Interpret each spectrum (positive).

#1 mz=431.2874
102.0916 : 46 "C5H12NO+", 144.1022 : 23, 154.0865 : 31, 158.1180 : 54 "C8H16NO2+", 165.1026 : 79 "C9H13N2O+", 175.1445 : 72 "C8H19N2O2+", 183.1131 : 26, 189.1601 : 41 "C9H21N2O2+", 201.1237 : 821 "C9H17N2O3+", 202.1273 : 45, 216.1236 : 50 "C10H18NO4+", 243.1345 : 280 "C11H19N2O4+ (C9H20N2O2 lost)", 244.1381 : 28, 257.1501 : 1000 "C12H21N2O4+ (C8H18N2O2 lost)", 258.1538 : 89, 271.1658 : 29
Call: Tentative composition C20H39N4O6+. Retention 3.0 min.

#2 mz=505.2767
116.0709 : 39, 120.0810 : 44 "C8H10N+", 129.1024 : 32, 146.0967 : 67 "C10H12N+", 156.0771 : 26, 158.0927 : 77 "C6H12N3O2+", 175.1194 : 400 "C6H15N4O2+", 233.1656 : 53 "C14H21N2O+", 259.1811 : 242 "C16H23N2O+", 287.1758 : 87 "C17H23N2O2+", 305.1608 : 38, 322.1878 : 45 "C15H24N5O3+ (C9H13NO3 lost)", 331.1776 : 42 "C17H23N4O3+ (C7H14N2O3 lost)", 400.2354 : 59 "C21H30N5O3+ (C3H7NO3 lost)", 418.2455 : 34, 444.2607 : 48 "C23H34N5O4+ (CH3NO2 lost)", 461.2881 : 1000 "C23H37N6O4+ (CO2 lost)", 462.2905 : 141
Call: C24H37N6O6+; most likely C24H36N6O6 as [M+H]+. No structure assigned. Retention 2.7 min.

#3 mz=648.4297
102.0915 : 20, 144.1022 : 27, 161.1289 : 71 "C7H17N2O2+", 165.1027 : 27, 183.1133 : 24, 201.1238 : 550 "C9H17N2O3+", 202.1273 : 35, 243.1346 : 1000, 244.1382 : 73, 283.1296 : 32, 361.2455 : 503 "C16H33N4O5+", 362.2489 : 53, 401.2404 : 60 "C18H33N4O6+", 443.2511 : 154 "C20H35N4O7+", 444.2548 : 23
Call: Tentatively CC(=O)N(O)CCCCCNC(=O)CCC(=O)N(O)CCCCCNC(=O)CCC(=O)N(O)CCCCCNC(=O)C(C)C (C29H54N6O9, [M+NH4]+). Retention 2.9 min.
Structure candidates for C29H54N6O9 [M+NH4]+, most likely first: CC(=O)N(O)CCCCCNC(=O)CCC(=O)N(O)CCCCCNC(=O)CCC(=O)N(O)CCCCCNC(=O)C(C)C, p=0.52; CCCC(=O)NCCCCCN(O)C(=O)CCC(=O)NCCCCCN(O)C(=O)CCC(=O)NCCCCCN(O)C(C)=O, p=0.15; not listed, p=0.33

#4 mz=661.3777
102.0916 : 35, 144.1022 : 32, 154.0867 : 25, 165.1026 : 54 "C9H13N2O+", 183.1132 : 33, 201.1238 : 708 "C9H17N2O3+", 202.1273 : 41, 219.1346 : 250, 243.1346 : 1000, 244.1380 : 81, 283.1293 : 37, 301.1405 : 66, 361.2455 : 36, 401.2407 : 85 "C18H33N4O6+", 419.2511 : 302 "C18H35N4O7+", 420.2545 : 55, 443.2512 : 74 "C20H35N4O7+"
Call: Tentatively N-Succinyldesferrioxamine B, CC(=O)N(O)CCCCCNC(=O)CCC(=O)N(O)CCCCCNC(=O)CCC(=O)N(O)CCCCCNC(=O)CCC(=O)O (C29H52N6O11, [M+H]+). Class: Fatty Acyls. Retention 2.9 min.
Structure candidates for C29H52N6O11 [M+H]+, most likely first: N-Succinyldesferrioxamine B, CC(=O)N(O)CCCCCNC(=O)CCC(=O)N(O)CCCCCNC(=O)CCC(=O)N(O)CCCCCNC(=O)CCC(=O)O, p=0.52; not listed, p=0.48

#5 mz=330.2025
126.0916 : 231 "C7H12NO+", 128.1073 : 148 "C7H14NO+", 164.1074 : 109 "C10H14NO+ (C5H14N2O4 lost)", 181.1339 : 239 "C10H17N2O+ (C5H11NO4 lost)", 182.1180 : 111 "C10H16NO2+ (C5H12N2O3 lost)", 184.0972 : 192 "C9H14NO3+ (C6H14N2O2 lost)", 195.1495 : 63 "C11H19N2O+ (C4H9NO4 lost)", 199.1445 : 292 "C10H19N2O2+ (C5H9NO3 lost)", 212.0922 : 280 "C10H14NO4+ (C5H14N2O lost)", 213.0955 : 63, 223.1447 : 94 "C12H19N2O2+ (C3H9NO3 lost)", 241.1552 : 1000 "C12H21N2O3+ (C3H7NO2 lost)", 242.1587 : 85, 285.1452 : 487 "C13H21N2O5+ (C2H7N lost)", 289.0859 : 68, 303.1431 : 245, 311.1609 : 213, 312.1641 : 95
Call: Tentative composition C15H28N3O5+. Retention 2.7 min.

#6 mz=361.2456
100.0395 : 62 "C4H6NO2+", 102.0915 : 40 "C5H12NO+", 130.0654 : 24, 154.0866 : 47 "C8H12NO2+", 158.0968 : 276 "C11H12N+", 161.1289 : 203 "C7H17N2O2+", 165.1027 : 56 "C9H13N2O+ (C7H20N2O4 lost)", 183.1131 : 21, 184.0762 : 29, 185.1077 : 56 "C12H13N2+ (C4H20N2O5 lost)", 196.0760 : 60 "C13H10NO+ (C3H23N3O4 lost)", 201.1237 : 1000 "C9H17N2O3+ (C7H16N2O2 lost)", 202.1271 : 88, 211.1080 : 23, 243.1345 : 147 "C11H19N2O4+ from *C(=O)CCC(=O)NCCCCCN(O)C(C)=O", 249.1237 : 21, 345.1275 : 28, 361.2457 : 114 "C16H33N4O5+ precursor"
Call: [M+H]+ of C16H32N4O5, probably CC(=O)N(O)CCCCCNC(=O)CCC(=O)N(O)CCCCCN. Retention 2.9 min.
Structure candidates for C16H32N4O5 [M+H]+, most likely first: CC(=O)N(O)CCCCCNC(=O)CCC(=O)N(O)CCCCCN, p=0.71; not listed, p=0.29

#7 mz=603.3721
102.0915 : 28, 144.1021 : 41 "C7H14NO2+", 154.0865 : 22, 161.1288 : 97 "C7H17N2O2+", 165.1025 : 44 "C9H13N2O+", 183.1131 : 38, 201.1236 : 809 "C9H17N2O3+", 202.1272 : 41, 243.1344 : 1000 "C11H19N2O4+", 244.1380 : 65, 283.1293 : 44, 361.2452 : 369 "C16H33N4O5+", 362.2485 : 39, 401.2402 : 64 "C18H33N4O6+", 443.2508 : 68 "C20H35N4O7+ (C7H16N2O2 lost)"
Call: Likely CC(=O)NCCCCCN(O)C(=O)CCC(=O)NCCCCCN(O)C(=O)CCC(=O)NCCCCCN(O)C(C)=O or a close isomer (C27H50N6O9, [M+H]+). Retention 2.9 min.
Structure candidates for C27H50N6O9 [M+H]+, most likely first: CC(=O)NCCCCCN(O)C(=O)CCC(=O)NCCCCCN(O)C(=O)CCC(=O)NCCCCCN(O)C(C)=O, p=0.19; not listed, p=0.81

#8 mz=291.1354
104.0531 : 218, 120.0811 : 40, 126.0553 : 1000 "C6H8NO2+ (C9H11NO2 lost)", 127.0583 : 35, 132.1022 : 434 "C6H14NO2+ (C9H5NO2 lost)", 169.0863 : 39, 170.1180 : 73 "C9H16NO2+ (C6H3NO2 lost)", 221.0937 : 50, 227.9390 : 75, 245.1292 : 338 "C14H17N2O2+ (CH2O2 lost)", 245.1650 : 66, 246.1325 : 40, 247.1098 : 27, 263.1410 : 35, 273.1262 : 34, 273.1605 : 546, 274.1656 : 33, 291.1360 : 33 "C15H19N2O4+ precursor"
Call: C15H19N2O4+; most likely C15H18N2O4 as [M+H]+. No structure assigned. Retention 2.9 min.

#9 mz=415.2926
128.1072 : 154 "C7H14NO+", 142.1231 : 64 "C8H16NO+", 168.1025 : 30, 185.1290 : 244 "C9H17N2O2+", 186.1131 : 35, 189.1601 : 24, 223.1444 : 23, 227.1396 : 1000 "C11H19N2O3+ (C9H20N2O2 lost)", 228.1432 : 55, 241.1553 : 425 "C12H21N2O3+ (C8H18N2O2 lost)", 241.1911 : 35, 242.1586 : 32, 251.1396 : 24, 257.1504 : 20, 271.1660 : 54 "C13H23N2O4+ (C7H16N2O lost)", 279.1713 : 33, 307.1662 : 99
Call: Tentative composition C20H39N4O5+. A better scan would help confirm this. Retention 2.8 min.

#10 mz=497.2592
241.1163 : 27, 397.2430 : 1000 "C17H34N4NaO5+ (C4H4O3 lost)", 398.2463 : 134, 497.2592 : 125 "C21H38N4NaO8+ precursor"
Call: Tentative composition C21H38N4NaO8+. Retention 2.7 min.
Structure candidates for C21H38N4O8 [M+Na]+, most likely first: Amastatin, CC(C)CC(N)C(O)C(=O)NC(C(=O)NC(C(=O)NC(CC(=O)O)C(=O)O)C(C)C)C(C)C, p=0.35; not listed, p=0.65

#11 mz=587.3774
128.1072 : 87 "C7H14NO+", 145.1340 : 36, 161.1288 : 71 "C7H17N2O2+", 168.1022 : 37, 185.1289 : 137 "C9H17N2O2+", 201.1238 : 305 "C9H17N2O3+", 227.1395 : 1000 "C11H19N2O3+", 228.1433 : 48, 243.1344 : 176 "C11H19N2O4+", 267.1345 : 89, 345.2504 : 194 "C16H33N4O4+", 361.2455 : 219 "C16H33N4O5+", 367.2351 : 55 "C18H31N4O4+", 371.2297 : 37, 385.2453 : 272 "C18H33N4O5+", 386.2493 : 36, 413.2410 : 27, 427.2560 : 209 "C20H35N4O6+ (C7H16N2O2 lost)"
Call: Tentatively CC(=O)NCCCCCNC(=O)CCC(=O)N(O)CCCCCNC(=O)CCC(=O)N(O)CCCCCNC(C)=O (C27H50N6O8, [M+H]+). Retention 2.7 min.
Structure candidates for C27H50N6O8 [M+H]+, most likely first: CC(=O)NCCCCCNC(=O)CCC(=O)N(O)CCCCCNC(=O)CCC(=O)N(O)CCCCCNC(C)=O, p=0.57; CC(=O)NCCCCCNC(=O)CCC(=O)NCCCCCN(O)C(=O)CCC(=O)NCCCCCN(O)C(C)=O, p=0.12; not listed, p=0.31

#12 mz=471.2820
116.0708 : 75 "C5H10NO2+", 129.1025 : 120 "C6H13N2O+", 132.1019 : 63 "C6H14NO2+", 168.1022 : 223 "C9H14NO2+", 180.1025 : 90 "C10H14NO2+", 186.1126 : 69 "C9H16NO3+", 198.1129 : 623 "C10H16NO3+", 212.0923 : 119 "C10H14NO4+", 227.1392 : 59 "C11H19N2O3+", 231.1705 : 56 "C11H23N2O3+", 257.1501 : 162 "C12H21N2O4+", 279.1344 : 171 "C14H19N2O4+ (C8H20N2O3 lost)", 297.1452 : 1000 "C14H21N2O5+ (C8H18N2O2 lost)", 298.1480 : 100, 314.2192 : 105, 427.3044 : 195, 428.3070 : 53, 471.2835 : 70 "C22H39N4O7+ precursor"
Call: Tentative composition C22H39N4O7+. Retention 2.7 min.

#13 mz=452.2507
110.0715 : 93 "C5H8N3+", 112.1123 : 39, 136.0872 : 53 "C7H10N3+", 164.0823 : 46 "C8H10N3O+", 234.1243 : 1000 "C12H16N3O2+", 235.1282 : 69, 249.1716 : 881 "C13H21N4O+", 250.1750 : 78, 269.1615 : 60 "C12H21N4O3+ (C9H13NO3 lost)", 277.1666 : 400 "C14H21N4O2+ (C7H13NO4 lost)", 278.1703 : 35, 295.1772 : 373 "C14H23N4O3+ (C7H11NO3 lost)", 296.1809 : 38, 347.2086 : 75 "C18H27N4O3+ (C3H7NO3 lost)", 408.2615 : 116 "C20H34N5O4+ (CO2 lost)", 409.2648 : 28
Call: Tentative composition C21H34N5O6+. Retention 2.8 min.

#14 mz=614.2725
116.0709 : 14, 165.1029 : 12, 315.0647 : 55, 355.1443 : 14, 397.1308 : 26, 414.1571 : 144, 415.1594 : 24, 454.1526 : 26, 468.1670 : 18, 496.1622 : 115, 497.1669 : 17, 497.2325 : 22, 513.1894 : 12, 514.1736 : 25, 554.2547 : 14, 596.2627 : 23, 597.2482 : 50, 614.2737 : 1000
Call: Ranked ion formulas (unconfirmed): C29H37FN7O7+ (100% of fragment height); C32H36N7O6+ (93% of fragment height). If C29H37FN7O7+: peaks explained: 597.2482 C29H34FN6O7+, 596.2627 C29H35FN7O6+, 514.1736 C24H25FN5O7+, 513.1894 C24H26FN6O6+, 496.1622 C24H23FN5O6+, 454.1526 C22H21FN5O5+, 414.1571 C20H21FN5O4+, 397.1308 C20H18FN4O4+, 116.0709 C5H10NO2+. Precursor loses H2O to 596.2627. Retention 2.8 min.

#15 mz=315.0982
116.0709 : 44, 130.0654 : 360 "C9H8N+ (C7H7NO5 lost)", 132.0810 : 124 "C9H10N+ (C7H5NO5 lost)", 153.0662 : 54 "C7H9N2O2+ (C9H6O3 lost)", 157.0763 : 41 "C10H9N2+ (C6H6O5 lost)", 187.0869 : 66 "C11H11N2O+ (C5H4O4 lost)", 188.0710 : 430 "C11H10NO2+ (C5H5NO3 lost)", 203.0819 : 53 "C11H11N2O2+ (C5H4O3 lost)", 205.0976 : 217, 225.1027 : 89 "C14H13N2O+ (C2H2O4 lost)", 253.0972 : 43 "C15H13N2O2+ (CH2O3 lost)", 269.0927 : 275 "C15H13N2O3+ (CH2O2 lost)", 270.1243 : 402, 271.1081 : 57 "C15H15N2O3+ (CO2 lost)", 280.1085 : 51, 287.1029 : 48 "C15H15N2O4+ (CO lost)", 298.1189 : 52, 315.0982 : 1000 "C16H15N2O5+ precursor"
Call: C16H15N2O5+; most likely C16H14N2O5 as [M+H]+. No structure assigned. Retention 2.7 min.

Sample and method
Organism or sample type: Mucilaginibacter sp. YR332
Instrument: Q Exactive
Strain: Mucilaginibacter sp. YR332
Medium: R2A
Extract: methanol-water (1:1)
Method: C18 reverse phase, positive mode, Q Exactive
Material: culture supernatant
Title: Populus trees 153 microbial isolates
Tags: Populus tree, Plant-microbiome
